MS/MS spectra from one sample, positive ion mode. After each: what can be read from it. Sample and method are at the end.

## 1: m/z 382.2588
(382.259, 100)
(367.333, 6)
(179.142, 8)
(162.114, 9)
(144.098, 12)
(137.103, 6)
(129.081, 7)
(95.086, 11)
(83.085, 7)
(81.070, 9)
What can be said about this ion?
Best ion formula, uncertain: C21H36NO5+. Eluted at 3.5 min.

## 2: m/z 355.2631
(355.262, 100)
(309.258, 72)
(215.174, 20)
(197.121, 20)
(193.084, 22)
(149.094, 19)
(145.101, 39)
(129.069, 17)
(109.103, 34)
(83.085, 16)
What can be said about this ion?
Best ion formula, uncertain: C24H35O2+. Eluted at 3.9 min.

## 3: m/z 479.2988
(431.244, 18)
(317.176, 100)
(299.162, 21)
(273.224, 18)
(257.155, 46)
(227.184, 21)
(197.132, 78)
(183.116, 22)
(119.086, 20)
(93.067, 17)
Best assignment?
Low-mass fragments fit 119.086 C9H11+. No confident formula. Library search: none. Eluted at 4.2 min.

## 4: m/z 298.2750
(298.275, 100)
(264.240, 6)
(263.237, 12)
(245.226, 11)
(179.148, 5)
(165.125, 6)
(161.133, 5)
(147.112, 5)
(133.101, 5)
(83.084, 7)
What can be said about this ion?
No confident formula. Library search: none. Eluted at 3.4 min.

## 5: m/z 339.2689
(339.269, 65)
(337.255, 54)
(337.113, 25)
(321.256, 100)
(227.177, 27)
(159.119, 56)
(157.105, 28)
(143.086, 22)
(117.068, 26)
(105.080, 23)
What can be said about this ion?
Low-mass fragments fit 143.086 C11H11+. No confident formula. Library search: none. Eluted at 4.2 min.

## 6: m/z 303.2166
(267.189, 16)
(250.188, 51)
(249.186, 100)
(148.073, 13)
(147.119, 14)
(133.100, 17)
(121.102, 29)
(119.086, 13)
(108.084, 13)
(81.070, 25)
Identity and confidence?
Best ion formula, uncertain: C16H31O5+. Eluted at 3.2 min.

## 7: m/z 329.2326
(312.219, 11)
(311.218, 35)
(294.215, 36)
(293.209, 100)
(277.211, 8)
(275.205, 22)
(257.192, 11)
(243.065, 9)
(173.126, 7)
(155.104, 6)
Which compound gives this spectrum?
Best ion formula, uncertain: C18H33O5+. Eluted at 3.7 min.

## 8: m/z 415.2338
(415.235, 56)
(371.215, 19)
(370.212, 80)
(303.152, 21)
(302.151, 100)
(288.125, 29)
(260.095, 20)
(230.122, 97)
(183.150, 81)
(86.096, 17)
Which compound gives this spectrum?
Best ion formula, uncertain: C22H31N4O4+. Eluted at 3.3 min.
Chance of each structure for C22H30N4O4 [M+H]+: CCC(C)C(NC(=O)C1CCCN1)C(=O)NC(Cc1c[nH]c2ccccc12)C(=O)O (0.06) | CC(C)CC(NC(=O)C1CCCN1)C(=O)NC(Cc1c[nH]c2ccccc12)C(=O)O (0.06) | CCC(C)C(N)C(=O)N1CCCC1C(=O)NC(Cc1c[nH]c2ccccc12)C(=O)O (0.04) | CC(C)CC(N)C(=O)N1CCCC1C(=O)NC(Cc1c[nH]c2ccccc12)C(=O)O (0.04) | other (0.80)
Assigned peaks: 415.235: precursor | 370.212: C21H28N3O3+ loss of CH3NO | 288.125: C19H16N2O+• | 183.150: C10H19N2O+ | 86.096: C5H12N+

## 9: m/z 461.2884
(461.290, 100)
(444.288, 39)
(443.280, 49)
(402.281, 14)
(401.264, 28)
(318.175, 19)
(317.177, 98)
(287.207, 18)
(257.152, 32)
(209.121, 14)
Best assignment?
No confident formula. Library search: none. Eluted at 4.7 min.

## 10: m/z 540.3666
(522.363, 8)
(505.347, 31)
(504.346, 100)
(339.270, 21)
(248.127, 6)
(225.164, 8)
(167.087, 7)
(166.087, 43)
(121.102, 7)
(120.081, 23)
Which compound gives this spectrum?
[M+H]+ of C33H49NO5; a weak lead is Phe-DCA, CC(CCC(=O)NC(Cc1ccccc1)C(=O)O)C1CCC2C3CCC4CC(O)CCC4(C)C3CC(O)C12C or something close to it. This spectrum alone may not be enough to confirm it. Eluted at 4.5 min.
Chance of each structure for C33H49NO5 [M+H]+: Phe-DCA, CC(CCC(=O)NC(Cc1ccccc1)C(=O)O)C1CCC2C3CCC4CC(O)CCC4(C)C3CC(O)C12C (0.23) | Phenylalanine conjugated chenodeoxycholic acid, CC(CCC(=O)NC(Cc1ccccc1)C(=O)O)C1CCC2C3C(O)CC4CC(O)CCC4(C)C3CCC12C (0.05) | other (0.72)
Assigned peaks: 504.346: C33H46NO3+ loss of 2 H2O | 225.164: C17H21+ | 121.102: C9H13+ | 120.081: C8H10N+

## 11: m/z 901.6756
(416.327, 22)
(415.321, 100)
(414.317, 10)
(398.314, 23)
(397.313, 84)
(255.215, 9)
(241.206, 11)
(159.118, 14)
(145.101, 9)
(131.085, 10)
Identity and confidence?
Composition C54H93O10+; not identified further. Eluted at 4.3 min.

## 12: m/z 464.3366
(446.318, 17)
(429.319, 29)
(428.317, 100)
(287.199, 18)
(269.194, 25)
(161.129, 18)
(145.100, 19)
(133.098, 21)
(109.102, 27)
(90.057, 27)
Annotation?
Best ion formula, uncertain: C27H46NO5+. Much of the strong signal is not assigned to this ion. Eluted at 3.7 min.

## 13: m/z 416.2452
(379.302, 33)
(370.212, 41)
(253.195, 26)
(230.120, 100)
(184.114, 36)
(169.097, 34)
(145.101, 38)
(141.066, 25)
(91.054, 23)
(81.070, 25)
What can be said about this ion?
Best ion formula, uncertain: C21H38NO5S+. This spectrum alone may not be enough to confirm it. Eluted at 3.3 min.

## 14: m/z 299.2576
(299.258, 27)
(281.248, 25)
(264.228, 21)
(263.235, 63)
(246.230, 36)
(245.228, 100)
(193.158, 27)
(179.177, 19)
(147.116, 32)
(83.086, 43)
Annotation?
Best ion formula, uncertain: C18H35O3+. Eluted at 5.0 min.

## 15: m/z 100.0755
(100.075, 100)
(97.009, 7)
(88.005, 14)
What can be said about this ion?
Best ion formula, uncertain: C5H10NO+. This ion alone may not settle the call. Eluted at 8.3 min.

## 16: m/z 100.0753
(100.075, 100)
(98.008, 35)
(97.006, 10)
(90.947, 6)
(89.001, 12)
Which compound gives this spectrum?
Best ion formula, uncertain: C5H10NO+. This ion alone may not settle the call. Eluted at 6.2 min.

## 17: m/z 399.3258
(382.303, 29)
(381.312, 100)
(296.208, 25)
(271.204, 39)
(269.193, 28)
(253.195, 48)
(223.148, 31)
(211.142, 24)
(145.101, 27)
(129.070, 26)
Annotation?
Low-mass fragments fit 145.101 C11H13+, 129.070 C10H9+. No confident formula. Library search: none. Eluted at 3.4 min.

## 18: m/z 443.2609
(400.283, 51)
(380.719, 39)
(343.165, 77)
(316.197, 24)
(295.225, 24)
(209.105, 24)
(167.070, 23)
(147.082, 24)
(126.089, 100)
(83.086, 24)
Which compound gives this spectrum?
Low-mass fragments fit 83.086 C6H11+. No confident formula. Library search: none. Eluted at 3.1 min.

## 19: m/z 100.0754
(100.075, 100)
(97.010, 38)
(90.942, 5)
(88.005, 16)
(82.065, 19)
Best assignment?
Best ion formula, uncertain: C5H10NO+. This ion alone may not settle the call. Eluted at 5.1 min.

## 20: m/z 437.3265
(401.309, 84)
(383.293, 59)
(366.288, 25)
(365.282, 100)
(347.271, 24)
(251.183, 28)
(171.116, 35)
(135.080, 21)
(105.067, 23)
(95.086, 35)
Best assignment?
Best ion formula, uncertain: C26H45O5+. Eluted at 3.2 min.

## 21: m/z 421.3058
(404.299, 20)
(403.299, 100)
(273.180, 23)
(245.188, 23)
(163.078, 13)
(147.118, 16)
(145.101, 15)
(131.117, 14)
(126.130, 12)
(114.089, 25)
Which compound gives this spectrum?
Best ion formula, uncertain: C24H41N2O4+. Eluted at 3.8 min.

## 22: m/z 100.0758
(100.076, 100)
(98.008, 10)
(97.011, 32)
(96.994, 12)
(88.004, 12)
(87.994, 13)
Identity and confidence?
Best ion formula, uncertain: C5H10NO+. Eluted at 5.8 min.

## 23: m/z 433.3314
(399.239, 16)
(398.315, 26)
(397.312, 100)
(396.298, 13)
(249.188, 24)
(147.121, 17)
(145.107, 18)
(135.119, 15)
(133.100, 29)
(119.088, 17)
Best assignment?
Composition C27H45O4+; not identified further. Eluted at 4.3 min.

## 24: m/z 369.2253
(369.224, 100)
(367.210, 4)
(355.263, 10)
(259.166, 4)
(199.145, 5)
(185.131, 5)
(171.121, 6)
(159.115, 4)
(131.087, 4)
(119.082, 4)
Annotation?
Composition C18H34NaO6+; not identified further. This ion alone may not settle the call. Eluted at 3.1 min.

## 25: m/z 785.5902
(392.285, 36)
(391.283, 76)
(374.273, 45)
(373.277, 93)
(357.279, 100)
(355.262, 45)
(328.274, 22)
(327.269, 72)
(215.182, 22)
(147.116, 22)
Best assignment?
Best ion formula, uncertain: C48H81O8+. Eluted at 3.6 min.

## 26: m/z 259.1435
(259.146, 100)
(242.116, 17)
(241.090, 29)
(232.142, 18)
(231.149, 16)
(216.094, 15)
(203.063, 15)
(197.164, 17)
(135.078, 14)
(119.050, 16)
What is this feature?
Mass differences fit CO to 231.149. No confident formula. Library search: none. Eluted at 3.1 min.

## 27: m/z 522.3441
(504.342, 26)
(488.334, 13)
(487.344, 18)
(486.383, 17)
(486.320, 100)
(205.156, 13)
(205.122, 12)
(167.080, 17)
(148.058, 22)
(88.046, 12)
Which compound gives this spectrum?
Best ion formula, uncertain: C29H48NO7+. This scan alone may not settle the call. Eluted at 3.5 min.

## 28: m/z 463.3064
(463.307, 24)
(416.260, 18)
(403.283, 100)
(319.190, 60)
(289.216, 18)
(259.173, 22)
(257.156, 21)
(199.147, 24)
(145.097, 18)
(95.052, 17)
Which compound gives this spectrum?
Low-mass fragments fit 145.097 C6H13N2O2+. No confident formula. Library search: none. Eluted at 5.2 min.
